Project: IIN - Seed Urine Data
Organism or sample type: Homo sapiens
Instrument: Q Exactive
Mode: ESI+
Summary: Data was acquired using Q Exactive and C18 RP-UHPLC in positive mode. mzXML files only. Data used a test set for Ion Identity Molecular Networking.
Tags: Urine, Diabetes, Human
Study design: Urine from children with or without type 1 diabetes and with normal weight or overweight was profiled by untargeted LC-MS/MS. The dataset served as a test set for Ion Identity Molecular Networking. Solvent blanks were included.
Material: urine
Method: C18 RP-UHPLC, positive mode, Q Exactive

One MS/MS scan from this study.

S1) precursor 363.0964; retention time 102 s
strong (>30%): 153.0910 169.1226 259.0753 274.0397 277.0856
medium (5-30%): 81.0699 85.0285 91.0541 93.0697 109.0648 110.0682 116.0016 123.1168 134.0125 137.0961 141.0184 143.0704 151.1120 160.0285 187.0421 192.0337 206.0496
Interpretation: By mass alone: 169.1226 C10H17O2+, 151.1120 C10H15O+, 143.0704 C7H11O3+, 141.0184 C6H5O4+, 137.0961 C9H13O+, 123.1168 C9H15+, 109.0648 C7H9O+, 93.0697 C7H9+, 91.0541 C7H7+, 85.0285 C4H5O2+, 81.0699 C6H9+.
